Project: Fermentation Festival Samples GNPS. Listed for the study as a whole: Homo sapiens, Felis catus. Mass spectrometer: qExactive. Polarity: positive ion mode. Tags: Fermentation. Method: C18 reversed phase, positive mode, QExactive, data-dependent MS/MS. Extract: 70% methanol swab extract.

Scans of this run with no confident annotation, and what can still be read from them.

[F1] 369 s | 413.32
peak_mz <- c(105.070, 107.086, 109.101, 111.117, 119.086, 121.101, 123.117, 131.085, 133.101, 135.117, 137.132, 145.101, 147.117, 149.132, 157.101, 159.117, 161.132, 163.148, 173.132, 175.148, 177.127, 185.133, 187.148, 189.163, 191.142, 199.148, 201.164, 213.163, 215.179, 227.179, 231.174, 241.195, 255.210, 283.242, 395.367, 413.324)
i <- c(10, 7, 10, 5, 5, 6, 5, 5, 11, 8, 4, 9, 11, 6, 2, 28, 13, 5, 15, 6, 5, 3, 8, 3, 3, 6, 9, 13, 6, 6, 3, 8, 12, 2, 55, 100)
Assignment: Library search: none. Formula: undetermined. By mass alone: 173.132 C13H17+, 163.148 C12H19+, 161.132 C12H17+, 159.117 C12H15+, 149.132 C11H17+, 147.117 C11H15+, 145.101 C11H13+, 137.132 C10H17+, 135.117 C10H15+, 133.101 C10H13+, 131.085 C10H11+, 123.117 C9H15+, 119.086 C9H11+, 111.117 C8H15+, 109.101 C8H13+, 107.086 C8H11+, 105.070 C8H9+.

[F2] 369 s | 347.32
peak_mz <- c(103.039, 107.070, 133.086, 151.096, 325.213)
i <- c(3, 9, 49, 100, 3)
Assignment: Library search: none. Formula: undetermined. By mass alone: 133.086 C6H13O3+, 107.070 C4H11O3+. Often a marker: 133.086 (polyethylene glycol unit); isomers are possible.

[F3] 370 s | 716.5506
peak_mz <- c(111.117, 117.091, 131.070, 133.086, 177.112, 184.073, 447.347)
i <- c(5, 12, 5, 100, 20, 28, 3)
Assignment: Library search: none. Formula: undetermined. By mass alone: 133.086 C6H13O3+, 131.070 C6H11O3+, 117.091 C6H13O2+, 111.117 C8H15+. Often a marker: 133.086 (polyethylene glycol unit); isomers are possible.

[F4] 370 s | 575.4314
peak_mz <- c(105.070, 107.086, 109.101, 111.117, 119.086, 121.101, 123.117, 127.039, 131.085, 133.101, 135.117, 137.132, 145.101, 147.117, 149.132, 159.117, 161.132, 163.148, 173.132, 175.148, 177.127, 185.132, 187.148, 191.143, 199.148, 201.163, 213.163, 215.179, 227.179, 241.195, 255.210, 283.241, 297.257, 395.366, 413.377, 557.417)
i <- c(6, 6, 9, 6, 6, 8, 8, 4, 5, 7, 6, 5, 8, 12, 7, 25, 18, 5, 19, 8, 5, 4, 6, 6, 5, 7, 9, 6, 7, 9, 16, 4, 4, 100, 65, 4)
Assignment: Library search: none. Formula: undetermined. By mass alone: 173.132 C13H17+, 161.132 C12H17+, 159.117 C12H15+, 149.132 C11H17+, 147.117 C11H15+, 145.101 C11H13+, 135.117 C10H15+, 133.101 C10H13+, 123.117 C9H15+, 119.086 C9H11+, 111.117 C8H15+, 109.101 C8H13+, 107.086 C8H11+, 105.070 C8H9+.

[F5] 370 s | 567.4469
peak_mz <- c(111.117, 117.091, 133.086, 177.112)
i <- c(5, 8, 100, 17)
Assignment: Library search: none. Formula: undetermined. By mass alone: 133.086 C6H13O3+, 117.091 C6H13O2+. Often a marker: 133.086 (polyethylene glycol unit); isomers are possible.

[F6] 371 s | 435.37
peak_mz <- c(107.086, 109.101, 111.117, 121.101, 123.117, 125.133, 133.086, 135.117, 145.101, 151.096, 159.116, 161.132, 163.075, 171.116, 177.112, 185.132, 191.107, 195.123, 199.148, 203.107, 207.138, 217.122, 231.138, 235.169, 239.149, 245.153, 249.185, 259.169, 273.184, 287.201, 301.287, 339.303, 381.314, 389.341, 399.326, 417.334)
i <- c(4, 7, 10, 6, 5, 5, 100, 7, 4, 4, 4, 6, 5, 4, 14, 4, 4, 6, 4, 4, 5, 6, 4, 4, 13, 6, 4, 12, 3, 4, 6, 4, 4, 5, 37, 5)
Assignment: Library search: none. Formula: undetermined. By mass alone: 161.132 C12H17+, 135.117 C10H15+, 133.086 C6H13O3+, 111.117 C8H15+, 109.101 C8H13+. Often a marker: 133.086 (polyethylene glycol unit); isomers are possible.

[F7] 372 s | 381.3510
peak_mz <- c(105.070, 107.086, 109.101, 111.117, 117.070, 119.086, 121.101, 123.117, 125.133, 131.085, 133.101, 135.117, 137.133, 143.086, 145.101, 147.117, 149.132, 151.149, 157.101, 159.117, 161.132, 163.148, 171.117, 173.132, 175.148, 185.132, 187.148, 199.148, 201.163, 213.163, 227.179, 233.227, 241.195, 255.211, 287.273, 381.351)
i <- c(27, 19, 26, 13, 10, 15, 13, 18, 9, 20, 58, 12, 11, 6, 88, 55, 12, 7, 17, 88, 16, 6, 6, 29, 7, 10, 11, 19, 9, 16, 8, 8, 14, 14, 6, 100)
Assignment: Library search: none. Formula: undetermined. By mass alone: 173.132 C13H17+, 171.117 C13H15+, 163.148 C12H19+, 161.132 C12H17+, 159.117 C12H15+, 157.101 C12H13+, 151.149 C11H19+, 149.132 C11H17+, 147.117 C11H15+, 145.101 C11H13+, 143.086 C11H11+, 137.133 C10H17+, 135.117 C10H15+, 133.101 C10H13+, 131.085 C10H11+, 125.133 C9H17+, 123.117 C9H15+, 119.086 C9H11+, 117.070 C9H9+, 111.117 C8H15+, 109.101 C8H13+, 107.086 C8H11+, 105.070 C8H9+.

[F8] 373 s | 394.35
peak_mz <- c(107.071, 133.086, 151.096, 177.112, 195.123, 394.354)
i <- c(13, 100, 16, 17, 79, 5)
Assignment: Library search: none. Formula: undetermined. By mass alone: 133.086 C6H13O3+, 107.071 C4H11O3+. Often a marker: 133.086 (polyethylene glycol unit); isomers are possible.

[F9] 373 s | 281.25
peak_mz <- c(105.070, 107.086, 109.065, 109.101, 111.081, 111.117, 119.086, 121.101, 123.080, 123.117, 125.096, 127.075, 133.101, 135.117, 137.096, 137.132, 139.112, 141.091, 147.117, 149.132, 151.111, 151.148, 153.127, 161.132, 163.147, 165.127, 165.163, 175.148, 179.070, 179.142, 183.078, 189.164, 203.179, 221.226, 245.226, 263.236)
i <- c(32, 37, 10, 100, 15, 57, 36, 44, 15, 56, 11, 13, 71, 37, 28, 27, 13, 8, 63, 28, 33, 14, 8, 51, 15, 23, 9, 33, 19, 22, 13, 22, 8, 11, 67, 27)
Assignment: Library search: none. Formula: undetermined.

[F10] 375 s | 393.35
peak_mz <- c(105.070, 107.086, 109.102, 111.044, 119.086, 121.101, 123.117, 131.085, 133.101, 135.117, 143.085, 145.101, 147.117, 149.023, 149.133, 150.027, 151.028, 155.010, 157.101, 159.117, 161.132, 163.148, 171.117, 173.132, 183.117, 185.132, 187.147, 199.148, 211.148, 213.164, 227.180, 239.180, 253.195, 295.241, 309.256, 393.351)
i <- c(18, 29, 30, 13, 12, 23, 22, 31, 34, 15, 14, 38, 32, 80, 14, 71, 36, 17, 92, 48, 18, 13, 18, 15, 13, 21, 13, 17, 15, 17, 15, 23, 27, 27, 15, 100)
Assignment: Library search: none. Formula: undetermined. By mass alone: 173.132 C13H17+, 171.117 C13H15+, 163.148 C12H19+, 161.132 C12H17+, 159.117 C12H15+, 157.101 C12H13+, 149.133 C11H17+, 147.117 C11H15+, 145.101 C11H13+, 143.085 C11H11+, 135.117 C10H15+, 133.101 C10H13+, 131.085 C10H11+, 123.117 C9H15+, 119.086 C9H11+, 111.044 C6H7O2+, 109.102 C8H13+, 107.086 C8H11+, 105.070 C8H9+.

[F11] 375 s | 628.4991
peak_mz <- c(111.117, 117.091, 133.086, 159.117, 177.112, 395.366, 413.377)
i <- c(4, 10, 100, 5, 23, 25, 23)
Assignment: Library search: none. Formula: undetermined. By mass alone: 159.117 C12H15+, 133.086 C6H13O3+, 117.091 C6H13O2+. Often a marker: 133.086 (polyethylene glycol unit); isomers are possible.

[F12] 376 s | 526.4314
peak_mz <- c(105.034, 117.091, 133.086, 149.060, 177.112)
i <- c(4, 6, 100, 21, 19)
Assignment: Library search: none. Formula: undetermined. By mass alone: 133.086 C6H13O3+, 117.091 C6H13O2+. Often a marker: 133.086 (polyethylene glycol unit); isomers are possible.

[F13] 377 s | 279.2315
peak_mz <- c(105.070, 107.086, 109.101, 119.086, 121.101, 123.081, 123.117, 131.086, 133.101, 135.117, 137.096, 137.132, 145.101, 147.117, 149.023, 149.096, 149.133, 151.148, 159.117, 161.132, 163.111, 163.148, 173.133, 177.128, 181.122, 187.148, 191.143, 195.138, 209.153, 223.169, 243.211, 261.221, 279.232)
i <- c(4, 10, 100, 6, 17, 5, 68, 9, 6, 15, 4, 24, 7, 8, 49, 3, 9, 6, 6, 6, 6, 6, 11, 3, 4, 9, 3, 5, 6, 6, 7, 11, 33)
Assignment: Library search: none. Formula: undetermined. By mass alone: 163.148 C12H19+, 163.111 C11H15O+, 161.132 C12H17+, 151.148 C11H19+, 149.133 C11H17+, 147.117 C11H15+, 137.132 C10H17+, 135.117 C10H15+, 133.101 C10H13+, 123.117 C9H15+, 119.086 C9H11+, 109.101 C8H13+, 107.086 C8H11+.

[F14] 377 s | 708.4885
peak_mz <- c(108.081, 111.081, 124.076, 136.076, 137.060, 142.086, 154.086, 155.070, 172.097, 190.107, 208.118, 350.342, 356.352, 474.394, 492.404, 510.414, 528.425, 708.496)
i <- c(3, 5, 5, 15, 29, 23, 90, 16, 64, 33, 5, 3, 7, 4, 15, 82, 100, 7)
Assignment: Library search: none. Formula: undetermined. By mass alone: 172.097 C8H14NO3+, 155.070 C8H11O3+, 154.086 C8H12NO2+, 142.086 C7H12NO2+, 136.076 C8H10NO+, 111.081 C7H11O+.

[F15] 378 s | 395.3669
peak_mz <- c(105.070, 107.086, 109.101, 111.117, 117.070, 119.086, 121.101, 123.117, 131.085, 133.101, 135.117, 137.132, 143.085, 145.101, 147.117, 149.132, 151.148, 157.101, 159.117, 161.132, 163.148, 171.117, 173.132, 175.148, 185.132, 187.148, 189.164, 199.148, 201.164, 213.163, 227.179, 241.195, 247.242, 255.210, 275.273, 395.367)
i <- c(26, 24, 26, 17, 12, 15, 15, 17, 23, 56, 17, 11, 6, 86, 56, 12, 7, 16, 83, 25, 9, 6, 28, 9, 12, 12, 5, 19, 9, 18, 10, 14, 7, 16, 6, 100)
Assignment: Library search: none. Formula: undetermined. By mass alone: 173.132 C13H17+, 171.117 C13H15+, 163.148 C12H19+, 161.132 C12H17+, 159.117 C12H15+, 157.101 C12H13+, 151.148 C11H19+, 149.132 C11H17+, 147.117 C11H15+, 145.101 C11H13+, 143.085 C11H11+, 137.132 C10H17+, 135.117 C10H15+, 133.101 C10H13+, 131.085 C10H11+, 123.117 C9H15+, 119.086 C9H11+, 117.070 C9H9+, 111.117 C8H15+, 109.101 C8H13+, 107.086 C8H11+, 105.070 C8H9+.

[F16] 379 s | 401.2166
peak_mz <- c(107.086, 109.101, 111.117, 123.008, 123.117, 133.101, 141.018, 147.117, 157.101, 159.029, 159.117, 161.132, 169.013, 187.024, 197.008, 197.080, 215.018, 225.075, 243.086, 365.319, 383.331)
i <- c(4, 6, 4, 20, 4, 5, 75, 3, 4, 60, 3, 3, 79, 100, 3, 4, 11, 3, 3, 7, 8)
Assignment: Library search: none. Formula: undetermined. By mass alone: 109.101 C8H13+.
